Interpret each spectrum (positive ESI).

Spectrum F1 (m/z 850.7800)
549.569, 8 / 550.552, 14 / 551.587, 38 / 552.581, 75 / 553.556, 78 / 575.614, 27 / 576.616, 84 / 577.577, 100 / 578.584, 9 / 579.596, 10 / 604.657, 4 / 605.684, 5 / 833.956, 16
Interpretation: Tentative composition C53H102NO6+. What was isolated is the M+2 isotope of that ion. Observed at 1671 s.

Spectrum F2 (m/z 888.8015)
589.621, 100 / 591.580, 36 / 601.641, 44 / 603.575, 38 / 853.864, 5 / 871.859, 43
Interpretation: Tentative composition C56H106NO6+. A better scan would help confirm this. Observed at 1675 s.

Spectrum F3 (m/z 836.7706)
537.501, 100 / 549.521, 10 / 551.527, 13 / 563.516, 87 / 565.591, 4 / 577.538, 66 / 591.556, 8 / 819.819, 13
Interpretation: Tentative composition C52H102NO6+. A better scan would help confirm this. Observed at 1679 s.

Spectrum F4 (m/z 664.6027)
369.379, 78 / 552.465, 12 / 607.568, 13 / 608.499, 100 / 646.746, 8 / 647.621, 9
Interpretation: Tentative composition C45H78NO2+. A better scan would help confirm this. Some main peaks are unassigned, so the spectrum may be mixed. Observed at 1682 s.

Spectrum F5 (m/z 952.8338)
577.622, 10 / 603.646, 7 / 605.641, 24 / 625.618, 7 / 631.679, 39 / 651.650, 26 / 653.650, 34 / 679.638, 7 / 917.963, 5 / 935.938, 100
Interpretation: Tentative composition C61H110NO6+. Observed at 1687 s.

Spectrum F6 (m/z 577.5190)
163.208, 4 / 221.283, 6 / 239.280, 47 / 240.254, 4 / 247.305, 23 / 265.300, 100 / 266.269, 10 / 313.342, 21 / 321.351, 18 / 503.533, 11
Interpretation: Composition C37H69O4+; not identified further. A better scan would help confirm this. Observed at 1689 s.

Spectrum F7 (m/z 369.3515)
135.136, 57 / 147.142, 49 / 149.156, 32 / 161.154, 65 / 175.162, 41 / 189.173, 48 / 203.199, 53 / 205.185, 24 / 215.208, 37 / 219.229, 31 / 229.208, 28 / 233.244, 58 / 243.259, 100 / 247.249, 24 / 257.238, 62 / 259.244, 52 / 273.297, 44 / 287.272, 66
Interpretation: Tentative composition C27H45+. A better scan would help confirm this. Some main peaks are unassigned, so the spectrum may be mixed. Observed at 1692 s.

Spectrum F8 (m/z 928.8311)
601.580, 65 / 603.587, 18 / 605.618, 4 / 606.603, 8 / 607.615, 5 / 629.622, 100 "C43H81O2+" / 631.585, 45 / 893.864, 9 / 911.106, 7 / 911.882, 79
Interpretation: Tentative composition C59H110NO6+. A better scan would help confirm this. Observed at 1693 s.

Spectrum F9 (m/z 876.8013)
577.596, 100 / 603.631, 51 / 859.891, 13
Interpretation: Composition C55H106NO6+; not identified further. A better scan would help confirm this. Observed at 1694 s.

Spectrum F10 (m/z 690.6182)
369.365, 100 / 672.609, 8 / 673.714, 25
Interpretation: Tentative composition C47H80NO2+. A better scan would help confirm this. Some main peaks are unassigned, so the spectrum may be mixed. Observed at 1695 s.

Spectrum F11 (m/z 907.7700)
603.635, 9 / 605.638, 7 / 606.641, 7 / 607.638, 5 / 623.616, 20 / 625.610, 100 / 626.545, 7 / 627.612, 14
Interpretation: Composition C57H104NaO6+; not identified further. A better scan would help confirm this. Observed at 1696 s.

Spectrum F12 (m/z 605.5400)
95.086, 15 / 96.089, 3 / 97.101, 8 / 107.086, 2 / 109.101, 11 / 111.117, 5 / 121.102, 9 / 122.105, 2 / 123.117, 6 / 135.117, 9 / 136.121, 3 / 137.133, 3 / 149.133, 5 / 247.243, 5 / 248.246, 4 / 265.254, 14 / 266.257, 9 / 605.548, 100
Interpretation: Low-mass fragments fit 149.133 C11H17+, 137.133 C10H17+, 135.117 C10H15+, 123.117 C9H15+, 121.102 C9H13+, 111.117 C8H15+, 109.101 C8H13+, 107.086 C8H11+, 97.101 C7H13+, 95.086 C7H11+. Ranked ion formulas (unconfirmed): C41H69N2O+ (score 0.14, explains 72%). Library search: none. Observed at 1696 s.

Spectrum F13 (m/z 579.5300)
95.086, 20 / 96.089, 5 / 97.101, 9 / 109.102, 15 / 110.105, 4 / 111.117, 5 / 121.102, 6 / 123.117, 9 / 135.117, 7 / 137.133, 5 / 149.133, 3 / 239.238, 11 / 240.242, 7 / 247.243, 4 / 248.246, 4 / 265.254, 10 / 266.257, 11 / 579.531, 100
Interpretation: Low-mass fragments fit 149.133 C11H17+, 137.133 C10H17+, 135.117 C10H15+, 123.117 C9H15+, 121.102 C9H13+, 111.117 C8H15+, 109.102 C8H13+, 97.101 C7H13+, 95.086 C7H11+. No formula scored well. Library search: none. Observed at 1697 s.

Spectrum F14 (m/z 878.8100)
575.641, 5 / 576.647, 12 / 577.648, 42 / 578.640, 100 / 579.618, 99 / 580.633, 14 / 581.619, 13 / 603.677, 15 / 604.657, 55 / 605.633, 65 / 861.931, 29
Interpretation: Tentative composition C55H106NO6+. What was isolated is the M+2 isotope of that ion. Observed at 1698 s.

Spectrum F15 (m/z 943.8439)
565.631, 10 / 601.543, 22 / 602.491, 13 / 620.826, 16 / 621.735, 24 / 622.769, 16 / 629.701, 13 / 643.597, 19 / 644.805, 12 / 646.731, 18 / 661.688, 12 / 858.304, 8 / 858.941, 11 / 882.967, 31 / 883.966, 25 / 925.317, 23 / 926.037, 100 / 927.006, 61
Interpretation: Tentative composition C59H111N2O6+. Another ion of the same compound would help confirm this. Observed at 1701 s.

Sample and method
Organism: Homo sapiens
MS platform: LTQ Velos ETD
Material: blood plasma
Method: LC-MS/MS lipidomics, positive mode
Study: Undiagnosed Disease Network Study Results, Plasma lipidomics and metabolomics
